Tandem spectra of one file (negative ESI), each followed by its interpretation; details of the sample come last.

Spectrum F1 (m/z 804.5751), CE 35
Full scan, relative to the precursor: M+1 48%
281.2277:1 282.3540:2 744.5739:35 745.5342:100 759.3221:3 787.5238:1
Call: Tentative composition C43H83NO10P-. It comes off at 5606 s.

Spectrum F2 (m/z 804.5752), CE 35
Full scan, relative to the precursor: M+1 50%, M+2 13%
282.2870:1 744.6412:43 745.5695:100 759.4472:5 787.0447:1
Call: Tentative composition C43H83NO10P-. It comes off at 5631 s.

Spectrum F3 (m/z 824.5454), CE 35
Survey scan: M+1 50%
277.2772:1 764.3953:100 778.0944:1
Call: Tentative composition C45H79NO10P-. A better scan would help confirm this. Some main peaks are unassigned, so the spectrum may be mixed. It comes off at 5644 s.

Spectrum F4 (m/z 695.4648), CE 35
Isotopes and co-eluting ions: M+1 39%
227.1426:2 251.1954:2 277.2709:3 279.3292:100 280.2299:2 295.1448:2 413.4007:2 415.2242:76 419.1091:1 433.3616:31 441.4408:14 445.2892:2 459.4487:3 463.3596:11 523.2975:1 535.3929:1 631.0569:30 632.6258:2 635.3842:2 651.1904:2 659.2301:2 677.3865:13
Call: Tentative composition C39H68O8P-. Some main peaks are unassigned, so the spectrum may be mixed. It comes off at 5624 s.

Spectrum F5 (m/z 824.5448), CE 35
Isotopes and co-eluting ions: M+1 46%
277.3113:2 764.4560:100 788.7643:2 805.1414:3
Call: Tentative composition C45H79NO10P-. It comes off at 5612 s.

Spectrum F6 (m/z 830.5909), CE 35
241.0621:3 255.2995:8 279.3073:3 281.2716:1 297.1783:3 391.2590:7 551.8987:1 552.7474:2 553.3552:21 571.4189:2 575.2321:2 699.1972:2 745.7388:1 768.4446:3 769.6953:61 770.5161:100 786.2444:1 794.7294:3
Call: Tentative composition C45H85NO10P-. It comes off at 5598 s.

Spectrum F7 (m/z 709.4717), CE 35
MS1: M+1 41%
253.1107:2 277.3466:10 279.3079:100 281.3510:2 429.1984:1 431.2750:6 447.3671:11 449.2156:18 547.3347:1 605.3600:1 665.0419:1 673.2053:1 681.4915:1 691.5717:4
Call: Tentative composition C40H68O8P-. The selected precursor is its M+2 isotope peak. It comes off at 5589 s.

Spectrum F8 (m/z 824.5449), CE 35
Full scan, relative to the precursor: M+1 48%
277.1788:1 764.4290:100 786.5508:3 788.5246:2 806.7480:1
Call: Tentative composition C45H79NO10P-. Some main peaks are unassigned, so the spectrum may be mixed. It comes off at 5640 s.

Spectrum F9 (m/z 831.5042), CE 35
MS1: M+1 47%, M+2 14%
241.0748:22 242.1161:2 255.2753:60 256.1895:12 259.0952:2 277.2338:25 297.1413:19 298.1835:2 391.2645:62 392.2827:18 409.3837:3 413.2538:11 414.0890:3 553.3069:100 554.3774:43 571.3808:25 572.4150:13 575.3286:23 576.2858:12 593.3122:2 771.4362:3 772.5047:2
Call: Tentative composition C43H76O13P-. A better scan would help confirm this. It comes off at 5623 s.

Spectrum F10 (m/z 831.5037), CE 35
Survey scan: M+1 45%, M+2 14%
241.1266:14 259.1945:1 277.2380:21[C15H33O4-] 297.0698:17 315.0554:3 391.2089:50[C15H36O9P-] 409.4033:2 413.2777:9 497.3951:1 553.3308:100[C30H50O7P-] 571.4233:21[C32H59O8-] 575.2646:24[C27H44O11P-] 593.1895:3 770.4442:36 771.4804:13[C41H72O11P-]
Call: Tentative composition C43H76O13P-. A better scan would help confirm this. (p = 0.73). It comes off at 5616 s.

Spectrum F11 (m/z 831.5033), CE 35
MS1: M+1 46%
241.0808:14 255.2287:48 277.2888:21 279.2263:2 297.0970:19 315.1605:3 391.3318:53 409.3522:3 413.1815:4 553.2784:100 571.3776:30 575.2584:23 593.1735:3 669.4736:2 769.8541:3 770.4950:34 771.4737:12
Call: Probably PI 34:3, C43H77O13P, as [M-H]-. It comes off at 5643 s.

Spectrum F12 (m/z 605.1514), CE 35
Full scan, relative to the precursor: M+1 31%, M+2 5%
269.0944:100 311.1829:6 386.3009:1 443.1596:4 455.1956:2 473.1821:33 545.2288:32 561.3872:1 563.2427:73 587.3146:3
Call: Tentative composition C28H29O15-. A better scan would help confirm this. Some main peaks are unassigned, so the spectrum may be mixed. It comes off at 5618 s.

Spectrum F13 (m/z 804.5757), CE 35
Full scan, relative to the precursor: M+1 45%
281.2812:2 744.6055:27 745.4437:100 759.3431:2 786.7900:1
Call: Ion formula C43H83NO10P-; adduct and structure open. Some main peaks are unassigned, so the spectrum may be mixed. It comes off at 5597 s.

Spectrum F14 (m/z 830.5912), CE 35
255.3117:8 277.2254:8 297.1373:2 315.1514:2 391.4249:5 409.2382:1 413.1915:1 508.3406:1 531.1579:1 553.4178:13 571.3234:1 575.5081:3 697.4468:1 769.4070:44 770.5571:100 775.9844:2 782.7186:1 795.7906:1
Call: Tentative composition C45H85NO10P-. Some main peaks are unassigned, so the spectrum may be mixed. It comes off at 5594 s.

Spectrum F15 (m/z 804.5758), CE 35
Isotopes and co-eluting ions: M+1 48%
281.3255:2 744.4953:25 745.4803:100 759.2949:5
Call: Ion formula C43H83NO10P-; adduct and structure open. Some main peaks are unassigned, so the spectrum may be mixed. It comes off at 5602 s.

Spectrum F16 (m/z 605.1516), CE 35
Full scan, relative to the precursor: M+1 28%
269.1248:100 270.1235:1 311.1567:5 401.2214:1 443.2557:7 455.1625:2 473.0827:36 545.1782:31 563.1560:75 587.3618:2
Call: Tentative composition C28H29O15-. A better scan would help confirm this. Some main peaks are unassigned, so the spectrum may be mixed. It comes off at 5593 s.

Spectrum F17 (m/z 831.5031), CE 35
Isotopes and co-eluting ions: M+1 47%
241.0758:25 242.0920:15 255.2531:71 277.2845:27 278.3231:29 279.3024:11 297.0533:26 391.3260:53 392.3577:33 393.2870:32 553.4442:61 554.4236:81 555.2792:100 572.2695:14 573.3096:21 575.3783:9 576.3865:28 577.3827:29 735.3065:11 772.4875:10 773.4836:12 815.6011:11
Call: Tentative composition C43H76O13P-. A better scan would help confirm this. It comes off at 5640 s.

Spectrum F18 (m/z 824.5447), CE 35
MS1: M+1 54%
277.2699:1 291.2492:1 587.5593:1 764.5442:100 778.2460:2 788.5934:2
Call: Tentative composition C45H79NO10P-. It comes off at 5602 s.

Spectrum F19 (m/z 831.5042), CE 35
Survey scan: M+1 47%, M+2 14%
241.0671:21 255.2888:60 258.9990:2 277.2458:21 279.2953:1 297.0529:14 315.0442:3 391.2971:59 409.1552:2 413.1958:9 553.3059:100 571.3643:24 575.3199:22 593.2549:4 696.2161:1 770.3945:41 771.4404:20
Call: Tentative composition C43H76O13P-. A better scan would help confirm this. It comes off at 5622 s.

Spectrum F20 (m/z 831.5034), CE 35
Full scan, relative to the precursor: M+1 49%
241.0680:23 242.0913:3 255.2593:69 259.0504:3 277.2386:23[C15H33O4-] 297.1965:24 298.0389:2 315.2286:3 391.2631:59 392.2454:12 409.3892:4 413.1573:7[C16H30O10P-] 414.3087:4 553.2786:100[C25H46O11P-] 554.3976:40 571.2936:26 572.3239:9 575.3032:26 576.2361:12[C26H41O12P-•] 593.3807:2 669.6151:2 771.2358:3
Call: A weak lead: PI 34:3, C43H77O13P, [M-H]-. A better scan would help confirm this. (p = 0.64). It comes off at 5592 s.

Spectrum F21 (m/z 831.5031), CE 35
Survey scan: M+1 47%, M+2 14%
241.0753:20 242.2922:1 255.1916:56 259.0552:3 277.2627:22 278.3439:5 297.1130:17[C18H17O4-] 298.0807:3 315.0326:3 391.2260:55[C19H36O6P-] 392.2209:15[C22H32O6-•] 409.2079:1 413.2338:12[C25H33O5-] 414.3358:2 553.3154:100[C26H50O10P-] 554.3323:31 571.3229:22[C26H52O11P-] 572.4553:6 575.2719:28 576.3683:8 593.2477:2 771.5286:3
Call: A weak lead: PI 34:3, C43H77O13P, [M-H]-. (p = 0.67). It comes off at 5627 s.

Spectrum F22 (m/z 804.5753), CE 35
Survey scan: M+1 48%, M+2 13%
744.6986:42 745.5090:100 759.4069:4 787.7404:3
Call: Tentative composition C43H83NO10P-. It comes off at 5627 s.

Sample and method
Listed for the study as a whole: Petroselinum crispum, blank sample
MS platform: LTQ-FT (Thermo Fisher Scientific)
Sample metadata: organism: Petroselinum crispum; cultivar: Paramount; tissue: shoot; treatment: greenhouse grown, 34S labeled
Title: LC-MS analysis of parsley
